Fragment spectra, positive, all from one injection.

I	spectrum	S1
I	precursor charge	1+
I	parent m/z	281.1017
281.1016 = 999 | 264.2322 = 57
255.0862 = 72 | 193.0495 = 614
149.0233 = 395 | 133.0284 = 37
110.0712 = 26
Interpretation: Tentative composition C14H17O6+. tR 8.0 min.
Assigned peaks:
- 281.1016 = precursor
- 255.0862 = C12H15O6+ loss of C2H2
- 193.0495 = C10H9O4+ loss of C4H8O2
- 149.0233 = C8H5O3+
- 133.0284 = C8H5O2+
Structure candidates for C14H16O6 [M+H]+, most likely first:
- O=C1OCCOCCOCCOC(=O)c2cccc1c2 26%
- O=C1OCCOCCOCCOC(=O)c2ccccc21 (in silico) 3%
- none of these 71%

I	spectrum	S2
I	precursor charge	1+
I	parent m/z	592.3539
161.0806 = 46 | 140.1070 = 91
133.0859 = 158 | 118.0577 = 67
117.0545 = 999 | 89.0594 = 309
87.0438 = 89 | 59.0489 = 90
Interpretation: [M+NH4]+ of C25H50O14, probably COC(=O)COCCOCCOCCOCCOCCOCCOCCOCCOCCOCCOCCO. Likely class: Carboxylic acids and derivatives. tR 8.1 min.
Assigned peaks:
- 161.0806 = C7H13O4+
- 133.0859 = C6H13O3+ (*CCOCCOCCO)
- 117.0545 = C5H9O3+
- 89.0594 = C4H9O2+ (*CCOCCO)
- 87.0438 = C4H7O2+
- 59.0489 = C3H7O+
Structure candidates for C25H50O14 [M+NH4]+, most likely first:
- COC(=O)COCCOCCOCCOCCOCCOCCOCCOCCOCCOCCOCCO 72%
- none of these 28%

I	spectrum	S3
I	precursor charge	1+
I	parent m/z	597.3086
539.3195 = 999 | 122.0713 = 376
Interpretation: Composition C25H50NaO14+; not identified further. This ion alone may not settle the call. tR 8.1 min.

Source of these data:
Source given for the study: environmental samples
MS platform: Q Exactive
Preparation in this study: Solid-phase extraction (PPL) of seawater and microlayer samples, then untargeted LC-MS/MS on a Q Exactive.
Extract: solid-phase extraction (PPL)
Material: total organic matter
Setting: seaspray mesocosm
Data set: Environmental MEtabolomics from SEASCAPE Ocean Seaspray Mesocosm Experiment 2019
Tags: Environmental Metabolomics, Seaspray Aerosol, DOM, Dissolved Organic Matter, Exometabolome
